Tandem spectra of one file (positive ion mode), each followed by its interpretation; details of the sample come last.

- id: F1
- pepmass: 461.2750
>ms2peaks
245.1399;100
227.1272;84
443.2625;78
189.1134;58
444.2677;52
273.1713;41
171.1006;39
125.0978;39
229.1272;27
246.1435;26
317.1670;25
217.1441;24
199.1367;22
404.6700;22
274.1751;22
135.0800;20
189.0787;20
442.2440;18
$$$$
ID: Ion formula probably C23H41O9+. A better scan would help confirm this. Estimated probability 0.72. Observed at 5.1 min.
Annotated peaks: 125.0978 C8H13O+ | 135.0800 C9H11O+ | 171.1006 C9H15O3+ | 189.1134 C9H17O4+ | 217.1441 C11H21O4+ | 227.1272 C12H19O4+ | 245.1399 C12H21O5+ | 273.1713 C14H25O5+ | 443.2625 C23H39O8+

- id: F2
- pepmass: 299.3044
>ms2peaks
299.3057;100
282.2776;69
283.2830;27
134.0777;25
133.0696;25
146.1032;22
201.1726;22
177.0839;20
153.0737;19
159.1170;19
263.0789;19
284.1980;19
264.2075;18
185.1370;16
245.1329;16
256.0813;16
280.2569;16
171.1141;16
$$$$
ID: Ion formula probably C18H39N2O+. A better scan would help confirm this. Much of the strong signal is not assigned to this ion. Observed at 5.2 min.

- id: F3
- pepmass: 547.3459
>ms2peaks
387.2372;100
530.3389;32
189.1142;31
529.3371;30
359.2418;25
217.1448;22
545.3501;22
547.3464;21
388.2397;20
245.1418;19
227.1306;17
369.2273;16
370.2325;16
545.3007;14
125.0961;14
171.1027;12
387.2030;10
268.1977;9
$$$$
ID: Ion formula probably C28H51O10+. Observed at 5.0 min.
Annotated peaks: 125.0961 C8H13O+ | 171.1027 C9H15O3+ | 189.1142 C9H17O4+ | 217.1448 C11H21O4+ | 227.1306 C12H19O4+ | 359.2418 C19H35O6+ | 369.2273 C20H33O6+ | 387.2030 C19H31O8+ | 387.2372 C20H35O7+ | 529.3371 C28H49O9+ | 547.3464 C28H51O10+ precursor

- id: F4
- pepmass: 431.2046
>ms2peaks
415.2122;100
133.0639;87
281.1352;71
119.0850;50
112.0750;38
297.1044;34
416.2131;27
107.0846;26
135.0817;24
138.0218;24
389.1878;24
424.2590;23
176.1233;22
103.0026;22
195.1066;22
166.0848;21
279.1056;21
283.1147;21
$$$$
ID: Ion formula probably C24H31O7+. Much of the strong signal is not assigned to this ion. Observed at 5.2 min.

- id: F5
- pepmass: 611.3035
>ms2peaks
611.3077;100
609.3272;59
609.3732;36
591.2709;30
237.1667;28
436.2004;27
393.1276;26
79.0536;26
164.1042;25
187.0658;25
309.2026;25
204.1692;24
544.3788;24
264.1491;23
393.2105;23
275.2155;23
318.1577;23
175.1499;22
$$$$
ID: The ion is C29H48NaO12+. Another ion of the same compound would help confirm this. Observed at 5.1 min.

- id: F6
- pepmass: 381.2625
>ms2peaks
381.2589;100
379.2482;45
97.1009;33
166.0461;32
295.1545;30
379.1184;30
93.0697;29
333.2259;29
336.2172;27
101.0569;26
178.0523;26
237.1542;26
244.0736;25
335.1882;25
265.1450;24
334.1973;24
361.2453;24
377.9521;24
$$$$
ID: Ion formula probably C22H37O5+. Much of the strong signal is not assigned to this ion. Observed at 5.1 min.

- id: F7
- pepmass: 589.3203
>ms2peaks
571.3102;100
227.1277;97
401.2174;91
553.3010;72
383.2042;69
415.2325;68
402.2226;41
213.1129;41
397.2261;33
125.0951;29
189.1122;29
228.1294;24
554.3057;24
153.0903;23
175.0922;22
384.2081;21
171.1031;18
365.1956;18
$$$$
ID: Ion formula probably C29H49O12+. Observed at 5.0 min.
Annotated peaks: 125.0951 C8H13O+ | 153.0903 C9H13O2+ | 171.1031 C9H15O3+ | 189.1122 C9H17O4+ | 213.1129 C11H17O4+ | 227.1277 C12H19O4+ | 365.1956 C20H29O6+ | 383.2042 C20H31O7+ | 397.2261 C21H33O7+ | 401.2174 C20H33O8+ | 415.2325 C21H35O8+ | 553.3010 C29H45O10+ | 571.3102 C29H47O11+

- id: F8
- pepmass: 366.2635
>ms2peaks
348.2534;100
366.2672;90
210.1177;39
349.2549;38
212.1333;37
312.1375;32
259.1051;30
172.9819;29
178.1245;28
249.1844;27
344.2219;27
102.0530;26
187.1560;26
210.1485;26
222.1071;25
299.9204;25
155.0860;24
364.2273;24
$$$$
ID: Ion formula probably C21H36NO4+. Much of the strong signal is not assigned to this ion. Observed at 5.0 min.

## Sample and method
Organism: Homo sapiens
Acquired on: maXis
Preparation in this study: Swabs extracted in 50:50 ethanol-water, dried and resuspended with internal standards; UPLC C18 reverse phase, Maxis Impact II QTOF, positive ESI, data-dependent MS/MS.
Time: Week 9
Material: skin swab, armpit
Method: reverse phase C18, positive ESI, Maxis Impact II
Clinical group: healthy
Data set: Lululemon clothes study
Keywords: clothes, beauty
